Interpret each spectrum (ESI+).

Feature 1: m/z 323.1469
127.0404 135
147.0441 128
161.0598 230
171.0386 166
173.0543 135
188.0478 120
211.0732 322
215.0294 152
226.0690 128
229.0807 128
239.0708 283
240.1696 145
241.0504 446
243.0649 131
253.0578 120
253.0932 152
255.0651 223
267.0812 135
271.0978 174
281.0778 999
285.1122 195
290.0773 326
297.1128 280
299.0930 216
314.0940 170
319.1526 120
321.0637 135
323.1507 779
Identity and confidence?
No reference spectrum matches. No formula scored well. RT 578 s.

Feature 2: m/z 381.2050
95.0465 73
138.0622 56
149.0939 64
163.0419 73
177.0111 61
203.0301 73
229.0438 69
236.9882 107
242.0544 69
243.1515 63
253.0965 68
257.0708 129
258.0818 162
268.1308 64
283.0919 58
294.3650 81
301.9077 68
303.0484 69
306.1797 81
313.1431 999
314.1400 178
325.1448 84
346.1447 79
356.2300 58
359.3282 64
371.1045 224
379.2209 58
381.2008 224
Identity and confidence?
Tentatively Clausarin, C=CC(C)(C)c1cc2c(O)c3c(c(C(C)(C)C=C)c2oc1=O)OC(C)(C)C=C3 or a related isomer (C24H28O4, [M+H]+). A better scan would help confirm this. RT 579 s.
Structure candidates for C24H28O4 [M+H]+, most likely first: Clausarin, C=CC(C)(C)c1cc2c(O)c3c(c(C(C)(C)C=C)c2oc1=O)OC(C)(C)C=C3, p=0.35; Kinocoumarin, C=CC(C)(C)C1=Cc2c(c(C(C)(C)C=C)c3oc(=O)ccc3c2O)OC1(C)C, p=0.07; CC(C)=CCc1cc2c(O)c3c(c(CC=C(C)C)c2oc1=O)OC(C)(C)C=C3, p=0.05; C=CC(C)(C)c1cc2c3c(c4c(c2oc1=O)C(C)(C)C(C)O4)C=CC(C)(C)O3, p=0.03; not listed, p=0.50
Peak assignments: 313.1431: C19H21O4+ (C5H8 lost); 325.1448: C20H21O4+ (C4H8 lost)

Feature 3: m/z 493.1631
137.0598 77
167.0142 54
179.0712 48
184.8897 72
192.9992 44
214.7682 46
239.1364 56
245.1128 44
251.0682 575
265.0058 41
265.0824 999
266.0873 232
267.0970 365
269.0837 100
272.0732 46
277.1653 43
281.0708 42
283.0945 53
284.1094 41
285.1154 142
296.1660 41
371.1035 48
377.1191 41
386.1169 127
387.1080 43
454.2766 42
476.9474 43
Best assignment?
C29H26NaO6+; most likely C29H26O6 as [M+Na]+. No structure assigned. A better scan would help confirm this. RT 580 s.
Peak assignments: 137.0598: C8H9O2+; 251.0682: C14H12NaO3+; 265.0824: C15H14NaO3+; 283.0945: C15H16NaO4+; 371.1035: C25H16NaO2+

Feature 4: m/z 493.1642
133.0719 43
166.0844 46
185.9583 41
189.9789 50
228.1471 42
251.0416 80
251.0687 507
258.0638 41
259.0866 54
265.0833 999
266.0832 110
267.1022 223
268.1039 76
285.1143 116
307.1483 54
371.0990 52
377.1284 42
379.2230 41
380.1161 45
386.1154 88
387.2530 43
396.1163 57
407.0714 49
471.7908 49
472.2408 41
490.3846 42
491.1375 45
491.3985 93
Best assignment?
C29H26NaO6+; most likely C29H26O6 as [M+Na]+. No structure assigned. A better scan would help confirm this. RT 584 s.
Peak assignments: 265.0833: C15H14NaO3+; 267.1022: C17H15O3+; 307.1483: C24H19+

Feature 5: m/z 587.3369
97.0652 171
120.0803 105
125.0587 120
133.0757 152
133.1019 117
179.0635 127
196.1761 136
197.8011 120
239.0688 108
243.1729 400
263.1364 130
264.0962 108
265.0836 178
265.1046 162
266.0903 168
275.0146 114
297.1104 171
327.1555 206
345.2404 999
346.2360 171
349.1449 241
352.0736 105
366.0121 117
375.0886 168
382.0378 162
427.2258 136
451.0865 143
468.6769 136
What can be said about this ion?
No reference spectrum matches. No formula scored well. Small ions: 133.1019 C10H13+, 133.0757 C8H9N2+, 120.0803 C8H10N+, 97.0652 C6H9O+. RT 585 s.

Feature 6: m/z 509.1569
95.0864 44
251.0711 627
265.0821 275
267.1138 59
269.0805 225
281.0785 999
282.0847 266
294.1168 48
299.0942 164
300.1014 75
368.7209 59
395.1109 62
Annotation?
Reads as metal adduct ion. RT 586 s.

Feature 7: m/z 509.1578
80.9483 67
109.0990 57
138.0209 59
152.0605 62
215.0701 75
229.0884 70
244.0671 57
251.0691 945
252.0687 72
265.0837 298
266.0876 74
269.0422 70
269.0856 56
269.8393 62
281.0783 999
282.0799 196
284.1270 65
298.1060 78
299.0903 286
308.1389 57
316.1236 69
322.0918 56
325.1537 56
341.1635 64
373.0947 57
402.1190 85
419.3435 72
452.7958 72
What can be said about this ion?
C29H26NaO7+; most likely C29H26O7 as [M+Na]+. No structure assigned. A better scan would help confirm this. RT 587 s.
Peak assignments: 215.0701: C13H11O3+; 265.0837: C15H14NaO3+; 269.0422: C13H10NaO5+; 281.0783: C15H14NaO4+

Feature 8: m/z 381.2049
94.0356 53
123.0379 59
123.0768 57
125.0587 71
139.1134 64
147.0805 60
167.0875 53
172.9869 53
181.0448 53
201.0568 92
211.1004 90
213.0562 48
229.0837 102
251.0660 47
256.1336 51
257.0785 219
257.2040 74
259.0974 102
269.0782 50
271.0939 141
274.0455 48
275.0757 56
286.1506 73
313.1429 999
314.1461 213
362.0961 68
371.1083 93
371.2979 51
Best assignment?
C24H29O4+; most likely C24H28O4 as [M+H]+. No structure assigned. Likely class: Coumarins and derivatives. A better scan would help confirm this. RT 588 s.
Structure candidates for C24H28O4 [M+H]+, most likely first: Ponfolin, C=CC(C)(C)Oc1c2c(c(C(C)(C)C=C)c3oc(=O)ccc13)OC(C)(C)C=C2, p=0.39; Clausarin, C=CC(C)(C)c1cc2c(O)c3c(c(C(C)(C)C=C)c2oc1=O)OC(C)(C)C=C3, p=0.05; not listed, p=0.56
Peak assignments: 125.0587: C7H9O2+; 147.0805: C10H11O+; 259.0974: C15H15O4+; 313.1429: C19H21O4+ (C5H8 lost)

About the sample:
Acquired on: maXis 4G
Method: maXis 4G LC-MS
Run type: blank
Study: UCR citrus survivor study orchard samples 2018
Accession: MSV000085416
